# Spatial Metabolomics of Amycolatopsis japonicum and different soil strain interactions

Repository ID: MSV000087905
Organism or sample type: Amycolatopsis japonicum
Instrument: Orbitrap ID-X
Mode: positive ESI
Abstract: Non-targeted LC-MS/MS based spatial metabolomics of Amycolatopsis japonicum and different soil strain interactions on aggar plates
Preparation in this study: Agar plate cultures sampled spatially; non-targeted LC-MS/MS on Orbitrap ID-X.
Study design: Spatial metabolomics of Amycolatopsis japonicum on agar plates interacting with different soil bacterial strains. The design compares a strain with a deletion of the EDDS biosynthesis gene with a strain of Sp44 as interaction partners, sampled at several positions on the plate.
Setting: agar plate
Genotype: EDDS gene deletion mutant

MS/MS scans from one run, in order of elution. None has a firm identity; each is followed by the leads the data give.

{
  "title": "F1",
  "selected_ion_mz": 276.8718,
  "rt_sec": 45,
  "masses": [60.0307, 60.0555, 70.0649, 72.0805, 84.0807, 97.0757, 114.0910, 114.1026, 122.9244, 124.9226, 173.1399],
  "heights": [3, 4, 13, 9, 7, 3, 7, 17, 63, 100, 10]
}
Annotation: Likely inorganic or metal-containing ion. (p = 0.80)

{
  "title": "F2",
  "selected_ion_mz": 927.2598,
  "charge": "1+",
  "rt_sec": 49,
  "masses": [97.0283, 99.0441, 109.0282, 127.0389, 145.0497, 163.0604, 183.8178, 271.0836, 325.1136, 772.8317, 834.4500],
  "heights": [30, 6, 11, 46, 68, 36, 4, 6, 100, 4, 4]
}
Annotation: Small ions: 145.0497 C6H9O4+, 127.0389 C6H7O3+, 109.0282 C6H5O2+, 99.0441 C5H7O2+, 97.0283 C5H5O2+.

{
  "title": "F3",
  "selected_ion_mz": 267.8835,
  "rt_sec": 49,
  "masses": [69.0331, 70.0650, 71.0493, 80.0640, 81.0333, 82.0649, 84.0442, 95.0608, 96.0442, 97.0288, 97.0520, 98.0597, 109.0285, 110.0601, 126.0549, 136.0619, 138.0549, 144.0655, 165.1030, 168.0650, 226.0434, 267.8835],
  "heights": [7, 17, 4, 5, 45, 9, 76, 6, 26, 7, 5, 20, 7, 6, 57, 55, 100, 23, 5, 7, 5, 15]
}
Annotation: Not annotated.

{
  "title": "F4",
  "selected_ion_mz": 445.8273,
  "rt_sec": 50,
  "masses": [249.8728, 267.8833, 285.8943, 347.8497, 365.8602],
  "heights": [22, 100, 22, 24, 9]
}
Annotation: Likely inorganic or metal-containing ion. (p = 0.80)

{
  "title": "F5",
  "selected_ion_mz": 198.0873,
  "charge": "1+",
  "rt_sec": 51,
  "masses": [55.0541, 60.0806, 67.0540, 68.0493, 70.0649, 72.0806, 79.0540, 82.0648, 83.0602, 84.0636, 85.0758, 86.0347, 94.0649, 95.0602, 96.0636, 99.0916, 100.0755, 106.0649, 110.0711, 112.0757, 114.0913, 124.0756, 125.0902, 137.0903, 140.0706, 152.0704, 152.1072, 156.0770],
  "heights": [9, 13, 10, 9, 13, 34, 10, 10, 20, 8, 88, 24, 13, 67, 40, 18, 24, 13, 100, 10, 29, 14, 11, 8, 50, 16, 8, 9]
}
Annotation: [M+H]+ of C8H11N3O3, probably N-Acetylhistidine, CC(=O)NC(Cc1cnc[nH]1)C(=O)O. (p = 0.78).
Possible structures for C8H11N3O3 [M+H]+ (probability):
- N-Acetylhistidine, CC(=O)NC(Cc1cnc[nH]1)C(=O)O (78%)
- 2-acetamido-3-(1H-imidazol-2-yl)propanoic acid, CC(=O)NC(Cc1ncc[nH]1)C(=O)O (in silico) (5%)
- other (17%)
Assigned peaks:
- m/z 55.0541 C4H7+
- m/z 67.0540 C5H7+
- m/z 68.0493 C4H6N+
- m/z 70.0649 C4H8N+
- m/z 72.0806 C4H10N+
- m/z 79.0540 C6H7+
- m/z 82.0648 C5H8N+
- m/z 83.0602 C4H7N2+
- m/z 85.0758 C4H9N2+
- m/z 94.0649 C6H8N+
- m/z 95.0602 C5H7N2+
- m/z 99.0916 C5H11N2+
- m/z 100.0755 C5H10NO+
- m/z 106.0649 C7H8N+
- m/z 110.0711 C5H8N3+ histidine immonium
- m/z 114.0913 C6H12NO+
- m/z 124.0756 C7H10NO+
- m/z 140.0706 C7H10NO2+
- m/z 156.0770 C6H10N3O2+

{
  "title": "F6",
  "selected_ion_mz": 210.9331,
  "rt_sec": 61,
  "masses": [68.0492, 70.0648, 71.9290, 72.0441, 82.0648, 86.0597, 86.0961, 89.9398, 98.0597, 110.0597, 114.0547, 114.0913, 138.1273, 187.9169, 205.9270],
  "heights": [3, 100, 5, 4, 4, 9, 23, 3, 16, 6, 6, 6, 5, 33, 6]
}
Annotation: Unassigned.

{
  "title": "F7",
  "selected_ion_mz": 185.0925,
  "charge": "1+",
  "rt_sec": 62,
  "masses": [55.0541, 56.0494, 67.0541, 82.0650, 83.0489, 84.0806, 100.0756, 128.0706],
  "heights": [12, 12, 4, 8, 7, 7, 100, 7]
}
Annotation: Best ion formula, uncertain: C8H13N2O3+. (p = 0.76).
Assigned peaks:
- m/z 55.0541 C4H7+
- m/z 56.0494 C3H6N+
- m/z 67.0541 C5H7+
- m/z 82.0650 C5H8N+
- m/z 83.0489 C5H7O+
- m/z 84.0806 C5H10N+
- m/z 100.0756 C5H10NO+
- m/z 128.0706 C6H10NO2+

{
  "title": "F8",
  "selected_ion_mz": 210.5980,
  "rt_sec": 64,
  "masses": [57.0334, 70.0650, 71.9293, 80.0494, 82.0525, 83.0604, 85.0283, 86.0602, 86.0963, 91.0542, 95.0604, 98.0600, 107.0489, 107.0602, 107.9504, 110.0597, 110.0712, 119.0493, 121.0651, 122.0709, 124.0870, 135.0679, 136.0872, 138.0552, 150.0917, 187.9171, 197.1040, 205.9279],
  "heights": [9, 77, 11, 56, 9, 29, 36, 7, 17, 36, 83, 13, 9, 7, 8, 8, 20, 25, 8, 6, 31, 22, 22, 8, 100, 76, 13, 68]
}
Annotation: Unassigned.

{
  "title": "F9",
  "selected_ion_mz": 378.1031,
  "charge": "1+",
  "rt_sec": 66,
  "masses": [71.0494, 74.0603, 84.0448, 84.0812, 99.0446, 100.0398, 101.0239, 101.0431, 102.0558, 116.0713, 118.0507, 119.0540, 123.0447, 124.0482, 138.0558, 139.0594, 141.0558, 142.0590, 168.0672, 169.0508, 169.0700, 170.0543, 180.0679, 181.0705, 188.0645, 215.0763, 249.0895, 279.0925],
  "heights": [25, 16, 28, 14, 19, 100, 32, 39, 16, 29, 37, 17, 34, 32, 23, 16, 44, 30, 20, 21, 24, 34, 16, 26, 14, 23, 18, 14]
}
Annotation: Small ions: 169.0508 C9H5N4+, 101.0239 C4H5O3+, 100.0398 C4H6NO2+, 99.0446 C5H7O2+, 84.0812 C5H10N+, 84.0448 C4H6NO+, 74.0603 C3H8NO+, 71.0494 C4H7O+. Possible markers: 84.0448 (glutamate or glutamine fragment).

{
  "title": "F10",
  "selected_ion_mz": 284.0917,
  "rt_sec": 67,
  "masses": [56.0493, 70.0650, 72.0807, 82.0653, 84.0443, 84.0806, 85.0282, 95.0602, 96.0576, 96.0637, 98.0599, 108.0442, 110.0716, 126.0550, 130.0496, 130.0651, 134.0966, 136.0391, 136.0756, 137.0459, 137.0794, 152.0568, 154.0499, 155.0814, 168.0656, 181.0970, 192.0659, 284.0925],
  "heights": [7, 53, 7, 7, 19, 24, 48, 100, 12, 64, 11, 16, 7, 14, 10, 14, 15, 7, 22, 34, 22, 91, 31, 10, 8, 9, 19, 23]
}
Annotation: Small ions: 155.0814 C7H11N2O2+, 137.0459 C5H5N4O+, 136.0756 C8H10NO+, 130.0651 C9H8N+, 130.0496 C5H8NO3+, 126.0550 C6H8NO2+, 108.0442 C6H6NO+, 98.0599 C5H8NO+, 95.0602 C5H7N2+, 85.0282 C4H5O2+, 84.0806 C5H10N+, 84.0443 C4H6NO+, 82.0653 C5H8N+, 72.0807 C4H10N+, 70.0650 C4H8N+, 56.0493 C3H6N+. Possible markers: 136.0756 (tyrosine immonium), 84.0806 (lysine or pipecolate immonium), 84.0443 (glutamate or glutamine fragment).

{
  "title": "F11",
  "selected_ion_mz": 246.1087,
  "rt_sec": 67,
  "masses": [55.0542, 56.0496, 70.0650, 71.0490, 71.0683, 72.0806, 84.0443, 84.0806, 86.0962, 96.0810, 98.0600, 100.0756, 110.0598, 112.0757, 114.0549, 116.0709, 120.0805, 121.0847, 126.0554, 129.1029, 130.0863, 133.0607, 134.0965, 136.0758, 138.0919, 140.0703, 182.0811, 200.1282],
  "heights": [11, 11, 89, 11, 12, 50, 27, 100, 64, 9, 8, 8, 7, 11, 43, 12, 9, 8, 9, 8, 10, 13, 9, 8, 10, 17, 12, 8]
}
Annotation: Best ion formula, uncertain: C9H16N3O5+. (p = 0.58).
Assigned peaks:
- m/z 55.0542 C4H7+
- m/z 56.0496 C3H6N+
- m/z 70.0650 C4H8N+
- m/z 71.0490 C4H7O+
- m/z 72.0806 C4H10N+
- m/z 84.0443 C4H6NO+
- m/z 84.0806 C5H10N+
- m/z 86.0962 C5H12N+
- m/z 96.0810 C6H10N+
- m/z 98.0600 C5H8NO+
- m/z 100.0756 C5H10NO+
- m/z 110.0598 C6H8NO+
- m/z 112.0757 C6H10NO+
- m/z 114.0549 C5H8NO2+
- m/z 116.0709 C5H10NO2+
- m/z 120.0805 C8H10N+
- m/z 126.0554 C6H8NO2+
- m/z 129.1029 C6H13N2O+
- m/z 130.0863 C6H12NO2+
- m/z 133.0607 C4H9N2O3+
- m/z 136.0758 C8H10NO+
- m/z 138.0919 C8H12NO+
- m/z 140.0703 C7H10NO2+

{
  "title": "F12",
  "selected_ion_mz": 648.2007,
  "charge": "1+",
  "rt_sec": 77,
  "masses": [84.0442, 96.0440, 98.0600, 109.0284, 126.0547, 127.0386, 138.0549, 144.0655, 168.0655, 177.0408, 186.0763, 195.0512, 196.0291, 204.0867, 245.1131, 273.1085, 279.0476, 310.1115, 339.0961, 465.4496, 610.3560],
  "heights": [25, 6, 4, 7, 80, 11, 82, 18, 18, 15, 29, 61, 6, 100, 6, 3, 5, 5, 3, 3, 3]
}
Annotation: Small ions: 168.0655 C8H10NO3+, 144.0655 C6H10NO3+, 138.0549 C7H8NO2+, 127.0386 C6H7O3+, 126.0547 C6H8NO2+, 109.0284 C6H5O2+, 96.0440 C5H6NO+, 84.0442 C4H6NO+. Possible markers: 84.0442 (glutamate or glutamine fragment).

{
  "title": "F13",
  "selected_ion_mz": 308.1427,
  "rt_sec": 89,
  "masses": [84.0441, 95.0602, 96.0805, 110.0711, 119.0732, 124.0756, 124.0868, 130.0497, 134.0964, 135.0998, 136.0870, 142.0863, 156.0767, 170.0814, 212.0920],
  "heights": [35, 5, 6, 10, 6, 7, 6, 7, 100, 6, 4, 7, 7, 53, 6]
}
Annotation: Small ions: 156.0767 C6H10N3O2+, 142.0863 C7H12NO2+, 134.0964 C9H12N+, 124.0868 C6H10N3+, 124.0756 C7H10NO+, 110.0711 C5H8N3+, 96.0805 C6H10N+, 84.0441 C4H6NO+. Possible markers: 84.0441 (glutamate or glutamine fragment).

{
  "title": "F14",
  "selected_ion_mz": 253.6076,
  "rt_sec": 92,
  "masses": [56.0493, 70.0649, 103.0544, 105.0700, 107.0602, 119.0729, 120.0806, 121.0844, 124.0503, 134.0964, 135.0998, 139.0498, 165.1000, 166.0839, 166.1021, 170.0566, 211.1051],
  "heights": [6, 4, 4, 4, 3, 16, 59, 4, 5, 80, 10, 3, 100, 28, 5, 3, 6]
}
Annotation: Unassigned.

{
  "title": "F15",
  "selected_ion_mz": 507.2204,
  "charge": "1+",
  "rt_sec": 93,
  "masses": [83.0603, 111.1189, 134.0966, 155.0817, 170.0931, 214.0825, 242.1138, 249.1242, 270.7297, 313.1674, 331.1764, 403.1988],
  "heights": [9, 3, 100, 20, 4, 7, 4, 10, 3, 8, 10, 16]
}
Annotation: Small ions: 155.0817 C7H11N2O2+, 134.0966 C9H12N+, 83.0603 C4H7N2+.

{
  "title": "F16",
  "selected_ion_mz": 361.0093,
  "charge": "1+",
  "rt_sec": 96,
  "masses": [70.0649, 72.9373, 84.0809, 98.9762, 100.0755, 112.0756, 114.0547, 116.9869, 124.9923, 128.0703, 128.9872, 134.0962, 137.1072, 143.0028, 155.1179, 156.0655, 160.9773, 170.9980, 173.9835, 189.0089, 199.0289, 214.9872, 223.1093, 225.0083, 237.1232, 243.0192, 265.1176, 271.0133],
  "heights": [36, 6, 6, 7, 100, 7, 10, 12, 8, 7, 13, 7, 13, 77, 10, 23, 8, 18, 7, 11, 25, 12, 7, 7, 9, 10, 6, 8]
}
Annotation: Small ions: 156.0655 C7H10NO3+, 155.1179 C8H15N2O+, 137.1072 C8H13N2+, 134.0962 C9H12N+, 128.0703 C6H10NO2+, 114.0547 C5H8NO2+, 112.0756 C6H10NO+, 100.0755 C5H10NO+, 84.0809 C5H10N+, 70.0649 C4H8N+. Possible markers: 70.0649 (proline immonium).

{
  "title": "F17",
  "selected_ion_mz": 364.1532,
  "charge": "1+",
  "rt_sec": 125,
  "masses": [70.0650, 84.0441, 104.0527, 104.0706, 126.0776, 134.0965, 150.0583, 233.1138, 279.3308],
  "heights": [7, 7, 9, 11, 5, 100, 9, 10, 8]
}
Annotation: Tentative formulas, best first: C14H26N3O6S+ (84% of fragment height). Small ions: 134.0965 C9H12N+, 104.0706 C4H10NO2+, 84.0441 C4H6NO+, 70.0650 C4H8N+.

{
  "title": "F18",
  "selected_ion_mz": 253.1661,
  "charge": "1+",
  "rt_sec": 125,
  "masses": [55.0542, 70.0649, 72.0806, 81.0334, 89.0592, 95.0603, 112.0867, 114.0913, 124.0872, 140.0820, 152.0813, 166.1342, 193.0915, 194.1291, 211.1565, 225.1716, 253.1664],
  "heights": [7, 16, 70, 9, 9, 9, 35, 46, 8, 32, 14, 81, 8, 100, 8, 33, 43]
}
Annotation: Likely formula C12H20N4O2 ([M+H]+, ion C12H21N4O2+). (p = 0.79).
Assigned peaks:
- m/z 55.0542 C4H7+
- m/z 70.0649 C4H8N+
- m/z 72.0806 C4H10N+
- m/z 81.0334 C5H5O+
- m/z 95.0603 C5H7N2+
- m/z 112.0867 C5H10N3+
- m/z 114.0913 C6H12NO+
- m/z 124.0872 C6H10N3+
- m/z 140.0820 C6H10N3O+
- m/z 152.0813 C7H10N3O+
- m/z 166.1342 C9H16N3+
- m/z 194.1291 C10H16N3O+
- m/z 225.1716 C11H21N4O+
- m/z 253.1664 C12H21N4O2+ (precursor)

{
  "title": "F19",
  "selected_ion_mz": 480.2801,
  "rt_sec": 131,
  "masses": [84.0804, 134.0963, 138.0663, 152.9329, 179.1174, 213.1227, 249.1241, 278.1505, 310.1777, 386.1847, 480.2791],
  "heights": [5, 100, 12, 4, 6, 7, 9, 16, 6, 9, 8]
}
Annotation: Likely formula C21H39N5O6 ([M+Na]+, ion C21H39N5NaO6+). Likely class: Carboxylic acids and derivatives. Another ion of the same compound would help confirm this. (p = 0.86).
Assigned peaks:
- m/z 84.0804 C5H10N+
- m/z 134.0963 C9H12N+
- m/z 138.0663 C6H8N3O+
- m/z 179.1174 C10H15N2O+
- m/z 213.1227 C10H17N2O3+
- m/z 278.1505 C14H20N3O3+
- m/z 480.2791 C21H39N5NaO6+ (precursor)
